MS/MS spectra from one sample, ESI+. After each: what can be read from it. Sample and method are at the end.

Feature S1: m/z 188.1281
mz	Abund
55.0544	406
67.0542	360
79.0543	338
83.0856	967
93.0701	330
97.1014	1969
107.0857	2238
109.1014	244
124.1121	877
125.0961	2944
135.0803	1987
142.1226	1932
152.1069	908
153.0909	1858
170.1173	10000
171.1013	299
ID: Tentatively 9-amino-9-oxononanoic acid, NC(=O)CCCCCCCC(=O)O (C9H17NO3, [M+H]+). Class: Fatty Acyls. tR 3.5 min.
Chance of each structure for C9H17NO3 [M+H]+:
  9-amino-9-oxononanoic acid, NC(=O)CCCCCCCC(=O)O, p=53%
  8-amino-7-oxononanoic acid, CC(N)C(=O)CCCCCC(=O)O, p=7%
  8-amino-2-methyl-8-oxooctanoic acid, CC(CCCCCC(N)=O)C(=O)O, p=5%
  something else, p=35%
Peak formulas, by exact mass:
  55.0544 C4H7+
  83.0856 C6H11+
  97.1014 C7H13+ (C2H5NO3 lost)
  107.0857 C8H11+ (CH7NO3 lost)
  124.1121 C8H14N+ (CH2O2 + H2O lost)
  125.0961 C8H13O+ (CH5NO2 lost)
  135.0803 C9H11O+ (2 H2O + NH3 lost)
  142.1226 C8H16NO+ (CH2O2 lost)
  152.1069 C9H14NO+ (2 H2O lost)
  153.0909 C9H13O2+ (H2O + NH3 lost)
  170.1173 C9H16NO2+ (H2O lost)

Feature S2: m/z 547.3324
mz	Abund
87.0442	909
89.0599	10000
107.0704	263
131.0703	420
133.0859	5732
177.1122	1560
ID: [M+H]+ of C24H50O13, probably dodecaethylene glycol, OCCOCCOCCOCCOCCOCCOCCOCCOCCOCCOCCOCCO. Class: Organooxygen compounds. tR 3.6 min.
Chance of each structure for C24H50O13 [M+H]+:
  dodecaethylene glycol, OCCOCCOCCOCCOCCOCCOCCOCCOCCOCCOCCOCCO, p=84%
  something else, p=16%
Peak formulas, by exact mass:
  87.0442 C4H7O2+
  89.0599 C4H9O2+ (piece *CCOCCO)
  131.0703 C6H11O3+
  133.0859 C6H13O3+ (piece *CCOCCOCCO)
  177.1122 C8H17O4+ (piece *CCOCCOCCOCCO)

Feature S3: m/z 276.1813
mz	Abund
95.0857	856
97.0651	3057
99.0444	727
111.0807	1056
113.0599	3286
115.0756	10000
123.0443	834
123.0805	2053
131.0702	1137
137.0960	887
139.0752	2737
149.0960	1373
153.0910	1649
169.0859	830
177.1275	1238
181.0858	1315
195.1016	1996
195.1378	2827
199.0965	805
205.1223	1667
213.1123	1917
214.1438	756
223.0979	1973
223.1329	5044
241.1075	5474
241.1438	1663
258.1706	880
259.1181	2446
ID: Likely formula C13H22O5 ([M+NH4]+, ion C13H26NO5+). tR 3.6 min.
Peak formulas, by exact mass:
  95.0857 C7H11+
  97.0651 C6H9O+
  99.0444 C5H7O2+
  111.0807 C7H11O+
  113.0599 C6H9O2+
  115.0756 C6H11O2+
  123.0443 C7H7O2+
  123.0805 C8H11O+
  131.0702 C6H11O3+
  137.0960 C9H13O+
  139.0752 C8H11O2+
  149.0960 C10H13O+
  177.1275 C12H17O+ (CH9NO4 lost)
  181.0858 C10H13O3+ (C3H13NO2 lost)
  195.1016 C11H15O3+ (C2H11NO2 lost)
  195.1378 C12H19O2+ (CH7NO3 lost)
  199.0965 C10H15O4+ (C3H11NO lost)
  205.1223 C13H17O2+ (H9NO3 lost)
  213.1123 C11H17O4+ (C2H9NO lost)
  214.1438 C11H20NO3+ (C2H6O2 lost)
  223.1329 C13H19O3+ (2 H2O + NH3 lost)
  241.1438 C13H21O4+ (H2O + NH3 lost)
  258.1706 C13H24NO4+ (H2O lost)

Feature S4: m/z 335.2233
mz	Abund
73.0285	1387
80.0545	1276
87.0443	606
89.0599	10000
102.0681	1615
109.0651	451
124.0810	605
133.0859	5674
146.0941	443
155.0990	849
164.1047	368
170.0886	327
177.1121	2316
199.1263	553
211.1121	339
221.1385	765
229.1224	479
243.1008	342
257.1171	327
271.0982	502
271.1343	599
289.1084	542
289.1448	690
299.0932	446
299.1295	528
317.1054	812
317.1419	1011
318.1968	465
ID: Likely formula C20H30O4 ([M+H]+, ion C20H31O4+). tR 3.7 min.
Chance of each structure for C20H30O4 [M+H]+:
  Prostaglandin J2, CCCCCC(O)C=CC1C(=O)C=CC1CC=CCCCC(=O)O, p=27%
  something else, p=73%
Peak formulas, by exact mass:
  73.0285 C3H5O2+
  87.0443 C4H7O2+
  109.0651 C7H9O+

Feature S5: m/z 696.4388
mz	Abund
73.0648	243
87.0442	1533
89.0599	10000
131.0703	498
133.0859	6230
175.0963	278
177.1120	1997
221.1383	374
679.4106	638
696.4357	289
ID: [M+NH4]+ of C30H62O16, probably HO-PEG15-OH, OCCOCCOCCOCCOCCOCCOCCOCCOCCOCCOCCOCCOCCOCCOCCO. Class: Organooxygen compounds. tR 3.8 min.
Chance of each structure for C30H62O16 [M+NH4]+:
  HO-PEG15-OH, OCCOCCOCCOCCOCCOCCOCCOCCOCCOCCOCCOCCOCCOCCOCCO, p=89%
  something else, p=11%
Peak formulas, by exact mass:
  87.0442 C4H7O2+
  89.0599 C4H9O2+ (piece *CCOCCO)
  131.0703 C6H11O3+
  133.0859 C6H13O3+ (piece *CCOCCOCCO)
  177.1120 C8H17O4+ (piece *CCOCCOCCOCCO)
  679.4106 C30H63O16+ (NH3 lost)
  696.4357 C30H66NO16+ (precursor)

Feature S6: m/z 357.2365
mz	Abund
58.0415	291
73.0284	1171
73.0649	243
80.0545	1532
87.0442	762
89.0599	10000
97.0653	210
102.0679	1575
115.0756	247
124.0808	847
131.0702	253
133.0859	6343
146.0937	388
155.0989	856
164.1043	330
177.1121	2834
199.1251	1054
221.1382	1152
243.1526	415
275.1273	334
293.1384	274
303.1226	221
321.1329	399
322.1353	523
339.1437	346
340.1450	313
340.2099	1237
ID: Precursor loses NH3 to 340.2099. Tentative formulas, best first: C18H33N2O5+, score 0.57. Top candidate: [M+H]+ of C18H32N2O5. Assuming C18H33N2O5+: fragment formulas: 340.2099 C18H30NO5+, 87.0442 C4H7O2+, 73.0284 C3H5O2+. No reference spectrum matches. tR 3.8 min.

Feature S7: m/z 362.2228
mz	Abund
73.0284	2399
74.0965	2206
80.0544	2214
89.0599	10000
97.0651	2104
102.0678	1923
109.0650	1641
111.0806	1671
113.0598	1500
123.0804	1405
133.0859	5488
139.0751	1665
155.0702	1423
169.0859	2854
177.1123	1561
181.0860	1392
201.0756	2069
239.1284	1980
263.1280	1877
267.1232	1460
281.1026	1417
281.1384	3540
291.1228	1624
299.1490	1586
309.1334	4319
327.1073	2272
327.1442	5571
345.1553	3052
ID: By mass alone: 89.0599 C4H9O2+, 74.0965 C4H12N+, 73.0284 C3H5O2+. Possible markers: 89.0599 (polyethylene glycol unit). Formula: undetermined. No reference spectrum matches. tR 3.8 min.

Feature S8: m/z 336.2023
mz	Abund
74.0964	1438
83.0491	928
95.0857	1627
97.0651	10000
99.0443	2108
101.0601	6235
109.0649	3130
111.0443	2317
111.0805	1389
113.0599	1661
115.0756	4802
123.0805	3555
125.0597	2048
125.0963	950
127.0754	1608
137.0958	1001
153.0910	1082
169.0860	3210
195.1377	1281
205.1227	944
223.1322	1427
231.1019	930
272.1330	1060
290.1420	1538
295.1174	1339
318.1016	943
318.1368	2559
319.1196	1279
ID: Likely formula C15H26O7 ([M+NH4]+, ion C15H30NO7+). This scan alone may not settle the call. tR 3.8 min.
Peak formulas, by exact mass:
  83.0491 C5H7O+
  95.0857 C7H11+
  97.0651 C6H9O+
  99.0443 C5H7O2+
  101.0601 C5H9O2+
  109.0649 C7H9O+
  111.0443 C6H7O2+
  111.0805 C7H11O+
  113.0599 C6H9O2+
  115.0756 C6H11O2+
  123.0805 C8H11O+
  125.0597 C7H9O2+
  125.0963 C8H13O+
  127.0754 C7H11O2+
  137.0958 C9H13O+
  153.0910 C9H13O2+
  169.0860 C9H13O3+
  195.1377 C12H19O2+
  205.1227 C13H17O2+
  223.1322 C13H19O3+

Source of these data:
Study organism: Cyanobacteria
Acquired on: Q Exactive
Study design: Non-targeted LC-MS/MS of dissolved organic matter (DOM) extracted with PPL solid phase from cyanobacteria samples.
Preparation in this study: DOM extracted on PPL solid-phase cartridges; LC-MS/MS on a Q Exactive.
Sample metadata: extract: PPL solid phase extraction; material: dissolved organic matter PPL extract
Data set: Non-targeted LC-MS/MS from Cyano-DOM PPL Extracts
